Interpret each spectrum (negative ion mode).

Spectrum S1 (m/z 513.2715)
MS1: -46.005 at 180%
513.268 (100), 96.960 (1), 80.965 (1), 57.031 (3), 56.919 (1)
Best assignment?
Ion formula probably C26H41O10-. This ion alone may not settle the call. tR 255 s. Energy setting: 30.

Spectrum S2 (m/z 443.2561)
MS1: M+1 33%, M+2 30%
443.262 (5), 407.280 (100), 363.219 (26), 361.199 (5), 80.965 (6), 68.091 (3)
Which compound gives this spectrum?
Tentatively cholic acid, CC(CCC(=O)O)C1CCC2C3C(O)CC4CC(O)CCC4(C)C3CC(O)C12C (C24H40O5, [M+Cl]-). tR 258 s. Energy setting: 30.
Annotated peaks: 407.280 C24H39O5-
Possible structures for C24H40O5 [M+Cl]- (probability): cholic acid, CC(CCC(=O)O)C1CCC2C3C(O)CC4CC(O)CCC4(C)C3CC(O)C12C (0.62) | 3alpha,11beta,12beta-Trihydroxy-5beta-cholan-24-oic Acid, CC(CCC(=O)O)C1CCC2C3CCC4CC(O)CCC4(C)C3C(O)C(O)C12C (0.07) | Muricholic acid, CC(CCC(=O)O)C1CCC2C3C(O)C(O)C4CC(O)CCC4(C)C3CCC12C (0.07) | 1,3,12-Trihydroxycholan-24-oic acid, CC(CCC(=O)O)C1CCC2C3CCC4CC(O)CC(O)C4(C)C3CC(O)C12C (0.05) | CC(CCC(=O)O)C1CCC2C3C(O)CC4CC(O)CCC4(C)C3C(O)CC12C (0.04) | other (0.15)

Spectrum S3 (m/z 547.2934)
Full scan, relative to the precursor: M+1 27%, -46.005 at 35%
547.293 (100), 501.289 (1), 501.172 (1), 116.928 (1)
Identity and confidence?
Ion formula probably C27H47O9S-. tR 257 s. Energy setting: 30.

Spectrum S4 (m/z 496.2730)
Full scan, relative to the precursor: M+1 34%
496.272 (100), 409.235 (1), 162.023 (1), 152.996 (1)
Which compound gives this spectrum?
Ion formula probably C26H42NO6S-. This ion alone may not settle the call. tR 255 s. Energy setting: 30.

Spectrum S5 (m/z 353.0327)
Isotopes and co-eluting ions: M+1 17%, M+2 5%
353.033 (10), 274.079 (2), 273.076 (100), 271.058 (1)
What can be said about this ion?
Ion C15H13O8S-, likely [M-H]- of C15H14O8S; structure open. tR 258 s. Energy setting: 30.
Annotated peaks: 273.076 C15H13O5- | 353.033 precursor

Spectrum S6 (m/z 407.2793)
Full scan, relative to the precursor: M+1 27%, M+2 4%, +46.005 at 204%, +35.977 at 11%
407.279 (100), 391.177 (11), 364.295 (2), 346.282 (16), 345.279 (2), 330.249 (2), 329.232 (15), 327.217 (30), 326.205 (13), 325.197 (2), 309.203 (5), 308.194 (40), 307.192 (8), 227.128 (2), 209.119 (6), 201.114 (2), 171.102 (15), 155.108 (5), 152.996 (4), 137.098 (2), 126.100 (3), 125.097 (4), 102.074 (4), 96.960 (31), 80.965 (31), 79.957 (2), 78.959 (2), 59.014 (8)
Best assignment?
Ion formula C24H39O5-; adduct and structure open. A better scan would help confirm this. tR 258 s. Energy setting: 30.

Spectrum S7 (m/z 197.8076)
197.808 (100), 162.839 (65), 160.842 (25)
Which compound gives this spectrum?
Likely inorganic or metal-containing ion. A better scan would help confirm this. tR 254 s. Energy setting: 30.

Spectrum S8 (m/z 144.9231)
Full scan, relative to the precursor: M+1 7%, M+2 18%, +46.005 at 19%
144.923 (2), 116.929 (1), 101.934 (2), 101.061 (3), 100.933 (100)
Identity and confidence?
Likely inorganic or metal-containing ion. A better scan would help confirm this. tR 256 s. Energy setting: 30.

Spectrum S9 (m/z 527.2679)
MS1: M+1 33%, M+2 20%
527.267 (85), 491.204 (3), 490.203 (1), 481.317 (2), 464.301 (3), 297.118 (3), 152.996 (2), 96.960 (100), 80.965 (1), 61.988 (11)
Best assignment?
Ion formula probably C27H43O8S-. This ion alone may not settle the call. tR 258 s. Energy setting: 30.
Annotated peaks: 96.960 HO4S- | 527.267 precursor

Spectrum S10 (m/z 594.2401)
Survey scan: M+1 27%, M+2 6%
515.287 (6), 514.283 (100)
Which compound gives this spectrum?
Ion C26H44NO10S2-, likely [M-H]- of C26H45NO10S2; structure open. tR 256 s. Energy setting: 30.
Annotated peaks: 514.283 C26H44NO7S-
Possible structures for C26H45NO10S2 [M-H]- (probability): CC(CCC(=O)NCCS(=O)(=O)O)C1CCC2C3C(OS(=O)(=O)O)CC4CC(O)CCC4(C)C3CC(O)C12C (0.12) | CC(CCC(=O)NCCS(=O)(=O)O)C1CCC2C3C(OS(=O)(=O)O)C(O)C4CC(O)CCC4(C)C3CCC12C (0.10) | 3-Sulfocholyltaurine, CC(CCC(=O)NCCS(=O)(=O)O)C1CCC2C3C(O)CC4CC(OS(=O)(=O)O)CCC4(C)C3CC(O)C12C (0.10) | other (0.68)

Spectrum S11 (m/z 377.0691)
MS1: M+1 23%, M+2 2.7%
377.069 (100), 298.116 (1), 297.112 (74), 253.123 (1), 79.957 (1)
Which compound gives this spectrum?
Ion C18H17O7S-, likely [M-H]- of C18H18O7S; structure open. tR 259 s. Energy setting: 30.
Annotated peaks: 297.112 C18H17O4- | 377.069 precursor

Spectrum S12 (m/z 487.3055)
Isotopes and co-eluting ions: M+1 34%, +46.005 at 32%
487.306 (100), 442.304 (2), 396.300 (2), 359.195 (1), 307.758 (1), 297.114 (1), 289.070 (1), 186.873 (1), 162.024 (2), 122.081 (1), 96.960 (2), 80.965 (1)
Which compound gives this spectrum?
Ion formula C29H43O6-; adduct and structure open. This ion alone may not settle the call. tR 257 s. Energy setting: 30.

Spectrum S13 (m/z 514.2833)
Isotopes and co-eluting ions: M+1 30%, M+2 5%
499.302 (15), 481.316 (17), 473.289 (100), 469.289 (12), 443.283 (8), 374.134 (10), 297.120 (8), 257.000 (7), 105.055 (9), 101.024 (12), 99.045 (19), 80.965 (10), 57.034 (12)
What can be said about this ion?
Ion formula probably C26H44NO7S-. A better scan would help confirm this. Some main peaks are unassigned, so the spectrum may be mixed. tR 256 s. Energy setting: 30.

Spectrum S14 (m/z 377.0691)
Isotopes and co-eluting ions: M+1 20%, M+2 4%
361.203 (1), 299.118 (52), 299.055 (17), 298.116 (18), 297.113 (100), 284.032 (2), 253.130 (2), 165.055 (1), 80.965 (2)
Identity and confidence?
Ion C18H17O7S-, likely [M-H]- of C18H18O7S; structure open. A better scan would help confirm this. tR 254 s. Energy setting: 30.
Annotated peaks: 297.113 C18H17O4- | 299.055 C16H11O6-

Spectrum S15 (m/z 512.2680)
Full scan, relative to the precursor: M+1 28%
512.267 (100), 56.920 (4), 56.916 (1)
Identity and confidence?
Ion formula probably C26H42NO7S-. This ion alone may not settle the call. tR 255 s. Energy setting: 30.

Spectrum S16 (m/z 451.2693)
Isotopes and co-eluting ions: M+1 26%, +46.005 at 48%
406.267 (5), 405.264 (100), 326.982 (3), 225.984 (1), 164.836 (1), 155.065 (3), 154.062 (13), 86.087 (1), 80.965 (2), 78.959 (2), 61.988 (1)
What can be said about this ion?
Ion formula C25H39O7-; adduct and structure open. A better scan would help confirm this. tR 255 s. Energy setting: 30.
Annotated peaks: 405.264 C24H37O5-

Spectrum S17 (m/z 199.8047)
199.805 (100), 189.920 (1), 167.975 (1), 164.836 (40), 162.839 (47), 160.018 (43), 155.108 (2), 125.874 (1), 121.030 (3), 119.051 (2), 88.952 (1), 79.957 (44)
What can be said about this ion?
Likely inorganic or metal-containing ion. tR 257 s. Energy setting: 30.

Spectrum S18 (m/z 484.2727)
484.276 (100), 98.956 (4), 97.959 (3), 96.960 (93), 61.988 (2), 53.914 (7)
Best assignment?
Tentative formulas, best first: C25H42NO6S- (63% of fragment height). Top candidate: [M-H]- of C25H43NO6S. The spectrum may be mixed. tR 257 s. Energy setting: 30.

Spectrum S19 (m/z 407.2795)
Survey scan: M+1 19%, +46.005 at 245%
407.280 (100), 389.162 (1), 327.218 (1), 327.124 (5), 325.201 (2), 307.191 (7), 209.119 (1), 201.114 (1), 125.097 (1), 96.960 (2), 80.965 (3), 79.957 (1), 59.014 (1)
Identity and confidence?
Ion formula probably C24H39O5-. Possibly formed in the source. tR 255 s. Energy setting: 30.

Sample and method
Sample origin: Mus musculus
Mass spectrometer: Thermo Orbitrap Exploris 120
Strain: C57BL/6J
Material: ileal contents
Treatment: saline control (gavage)
Dose: 0 mg/kg
Extract: 80% methanol-water
Time: 8 weeks
Data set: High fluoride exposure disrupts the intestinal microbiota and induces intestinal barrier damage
